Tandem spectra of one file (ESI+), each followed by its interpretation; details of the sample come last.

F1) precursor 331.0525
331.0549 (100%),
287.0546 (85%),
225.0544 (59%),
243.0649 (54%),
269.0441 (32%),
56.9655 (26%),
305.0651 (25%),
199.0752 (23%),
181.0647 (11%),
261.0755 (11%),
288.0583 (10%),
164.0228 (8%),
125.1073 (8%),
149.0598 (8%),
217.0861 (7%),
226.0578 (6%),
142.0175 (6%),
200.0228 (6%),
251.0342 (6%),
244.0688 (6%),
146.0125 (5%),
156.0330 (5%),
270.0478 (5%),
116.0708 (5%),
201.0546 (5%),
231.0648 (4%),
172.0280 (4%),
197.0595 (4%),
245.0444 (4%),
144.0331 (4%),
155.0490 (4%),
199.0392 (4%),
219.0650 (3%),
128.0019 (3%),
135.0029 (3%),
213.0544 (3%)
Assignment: Small ions: 125.1073 C7H13N2+, 116.0708 C5H10NO2+. RT = 18 s

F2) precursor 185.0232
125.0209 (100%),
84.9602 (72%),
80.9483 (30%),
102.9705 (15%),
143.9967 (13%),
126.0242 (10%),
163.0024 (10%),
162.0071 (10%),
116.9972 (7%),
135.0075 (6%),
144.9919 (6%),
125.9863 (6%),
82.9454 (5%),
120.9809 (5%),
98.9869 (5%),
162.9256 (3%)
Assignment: Likely inorganic or metal-containing ion. This scan alone may not settle the call. RT = 14 s

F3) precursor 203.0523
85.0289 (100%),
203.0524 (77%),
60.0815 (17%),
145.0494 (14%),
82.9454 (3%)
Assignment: Best ion formula, uncertain: C6H12NaO6+. RT = 15 s.
Peak formulas, by exact mass: 85.0289 C4H5O2+ | 145.0494 C6H9O4+ | 203.0524 C6H12NaO6+ (precursor)

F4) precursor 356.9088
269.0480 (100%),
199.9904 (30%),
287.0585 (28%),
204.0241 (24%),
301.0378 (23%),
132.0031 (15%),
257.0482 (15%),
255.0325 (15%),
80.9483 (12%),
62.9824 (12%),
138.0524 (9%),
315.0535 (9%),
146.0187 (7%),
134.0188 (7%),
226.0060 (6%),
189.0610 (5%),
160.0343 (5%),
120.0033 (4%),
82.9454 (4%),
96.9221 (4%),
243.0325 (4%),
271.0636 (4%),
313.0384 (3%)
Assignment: Likely inorganic or metal-containing ion. This scan alone may not settle the call. RT = 15 s

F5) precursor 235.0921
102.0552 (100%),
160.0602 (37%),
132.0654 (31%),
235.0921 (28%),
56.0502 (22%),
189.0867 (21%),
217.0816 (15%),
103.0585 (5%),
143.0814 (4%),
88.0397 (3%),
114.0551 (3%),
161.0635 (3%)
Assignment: Likely Ethylenediaminetriacetic acid, O=C(O)CNCCN(CC(=O)O)CC(=O)O (C8H14N2O6, [M+H]+). Class: Carboxylic acids and derivatives. RT = 18 s.
Chance of each structure for C8H14N2O6 [M+H]+: Ethylenediaminetriacetic acid, O=C(O)CNCCN(CC(=O)O)CC(=O)O: 0.71 | something else: 0.29
Peak formulas, by exact mass: 56.0502 C3H6N+ | 102.0552 C4H8NO2+ | 132.0654 C5H10NO3+ | 160.0602 C6H10NO4+ | 189.0867 C7H13N2O4+ | 217.0816 C8H13N2O5+ | 235.0921 C8H15N2O6+ (precursor)

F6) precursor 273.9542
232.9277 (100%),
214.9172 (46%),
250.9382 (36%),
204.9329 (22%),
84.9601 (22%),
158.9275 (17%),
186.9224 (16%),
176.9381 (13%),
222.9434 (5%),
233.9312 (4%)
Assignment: Likely inorganic or metal-containing ion. RT = 12 s

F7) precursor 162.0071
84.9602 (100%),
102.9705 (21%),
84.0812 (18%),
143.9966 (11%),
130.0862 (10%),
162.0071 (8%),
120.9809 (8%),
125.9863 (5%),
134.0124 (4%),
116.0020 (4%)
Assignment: Likely calcium adduct ion: CaC3H8NO4+. RT = 13 s

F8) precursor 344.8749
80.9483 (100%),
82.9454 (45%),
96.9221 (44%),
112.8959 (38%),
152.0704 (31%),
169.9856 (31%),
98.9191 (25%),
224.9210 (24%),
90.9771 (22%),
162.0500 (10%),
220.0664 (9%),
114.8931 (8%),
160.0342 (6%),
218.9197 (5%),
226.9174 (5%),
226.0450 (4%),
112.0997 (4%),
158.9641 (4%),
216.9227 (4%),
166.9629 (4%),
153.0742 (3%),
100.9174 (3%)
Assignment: Likely inorganic or metal-containing ion. RT = 14 s

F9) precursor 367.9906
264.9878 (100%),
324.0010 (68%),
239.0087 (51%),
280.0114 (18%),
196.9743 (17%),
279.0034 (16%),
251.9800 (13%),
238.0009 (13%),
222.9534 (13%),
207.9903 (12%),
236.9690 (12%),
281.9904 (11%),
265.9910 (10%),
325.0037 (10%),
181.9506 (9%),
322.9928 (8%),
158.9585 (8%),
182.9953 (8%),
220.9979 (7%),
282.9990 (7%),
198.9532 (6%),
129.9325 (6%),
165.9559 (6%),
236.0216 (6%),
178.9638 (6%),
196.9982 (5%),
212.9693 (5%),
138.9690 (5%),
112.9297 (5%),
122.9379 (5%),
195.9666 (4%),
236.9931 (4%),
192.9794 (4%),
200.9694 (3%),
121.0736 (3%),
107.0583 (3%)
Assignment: Likely metal adduct ion. RT = 18 s

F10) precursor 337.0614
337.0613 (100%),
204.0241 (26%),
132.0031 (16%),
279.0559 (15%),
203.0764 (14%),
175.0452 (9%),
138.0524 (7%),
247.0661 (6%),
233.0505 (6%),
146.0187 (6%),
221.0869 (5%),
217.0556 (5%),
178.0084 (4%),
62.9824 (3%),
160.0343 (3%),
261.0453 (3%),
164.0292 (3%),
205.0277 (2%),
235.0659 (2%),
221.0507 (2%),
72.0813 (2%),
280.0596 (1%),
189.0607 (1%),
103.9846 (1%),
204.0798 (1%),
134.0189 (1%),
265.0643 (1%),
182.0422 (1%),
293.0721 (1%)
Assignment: Formula candidates: C16H14N2NaO3S+ (86% of fragment height). RT = 17 s

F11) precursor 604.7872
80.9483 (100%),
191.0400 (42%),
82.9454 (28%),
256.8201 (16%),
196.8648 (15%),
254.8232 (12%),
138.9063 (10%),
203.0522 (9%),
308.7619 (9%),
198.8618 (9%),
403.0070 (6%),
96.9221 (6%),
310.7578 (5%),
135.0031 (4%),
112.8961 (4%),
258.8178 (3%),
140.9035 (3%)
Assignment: Likely inorganic or metal-containing ion. RT = 15 s

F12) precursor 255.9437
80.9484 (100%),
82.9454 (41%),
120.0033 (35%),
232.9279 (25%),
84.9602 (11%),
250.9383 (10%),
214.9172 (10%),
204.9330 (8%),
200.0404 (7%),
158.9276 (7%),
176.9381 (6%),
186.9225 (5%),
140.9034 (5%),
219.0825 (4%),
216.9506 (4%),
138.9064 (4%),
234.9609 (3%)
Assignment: Likely inorganic or metal-containing ion. RT = 13 s

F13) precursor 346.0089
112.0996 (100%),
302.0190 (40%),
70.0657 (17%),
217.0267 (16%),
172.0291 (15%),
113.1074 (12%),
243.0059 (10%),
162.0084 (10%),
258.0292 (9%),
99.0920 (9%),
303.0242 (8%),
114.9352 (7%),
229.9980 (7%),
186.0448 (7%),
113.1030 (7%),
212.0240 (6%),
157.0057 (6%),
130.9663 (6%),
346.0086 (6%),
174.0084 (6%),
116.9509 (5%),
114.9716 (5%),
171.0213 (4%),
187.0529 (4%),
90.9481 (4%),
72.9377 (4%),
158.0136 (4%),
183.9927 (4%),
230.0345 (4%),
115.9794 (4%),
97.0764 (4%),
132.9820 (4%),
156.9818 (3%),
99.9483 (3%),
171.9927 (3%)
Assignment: Precursor loses CO2 to 302.0190. Small ions: 113.1074 C6H13N2+, 99.0920 C5H11N2+. RT = 18 s

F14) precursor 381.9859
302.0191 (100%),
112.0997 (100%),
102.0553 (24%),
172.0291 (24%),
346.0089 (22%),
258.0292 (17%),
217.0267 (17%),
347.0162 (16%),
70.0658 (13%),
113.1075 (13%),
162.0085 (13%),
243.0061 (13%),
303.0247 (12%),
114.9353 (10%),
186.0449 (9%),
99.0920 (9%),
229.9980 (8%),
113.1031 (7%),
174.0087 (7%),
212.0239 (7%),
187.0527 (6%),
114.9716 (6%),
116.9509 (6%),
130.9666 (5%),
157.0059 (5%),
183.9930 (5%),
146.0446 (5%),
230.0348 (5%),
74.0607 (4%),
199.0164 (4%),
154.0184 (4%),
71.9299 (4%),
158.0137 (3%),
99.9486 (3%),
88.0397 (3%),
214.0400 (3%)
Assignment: Likely iron adduct ion: FeC13H12NO9+. RT = 19 s

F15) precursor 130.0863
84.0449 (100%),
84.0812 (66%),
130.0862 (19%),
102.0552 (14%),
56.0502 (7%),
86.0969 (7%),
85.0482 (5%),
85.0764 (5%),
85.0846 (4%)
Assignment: Tentatively Pipecolic acid, O=C(O)C1CCCCN1 (C6H11NO2, [M+H]+). Class: Carboxylic acids and derivatives. RT = 19 s.
Chance of each structure for C6H11NO2 [M+H]+: Pipecolic acid, O=C(O)C1CCCCN1: 0.67 | something else: 0.33
Peak formulas, by exact mass: 56.0502 C3H6N+ | 84.0449 C4H6NO+ | 84.0812 C5H10N+ | 86.0969 C5H12N+ | 102.0552 C4H8NO2+ | 130.0862 C6H12NO2+ (precursor)

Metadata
Species: Homo sapiens
Acquired on: Q Exactive
Material: blood plasma
Project: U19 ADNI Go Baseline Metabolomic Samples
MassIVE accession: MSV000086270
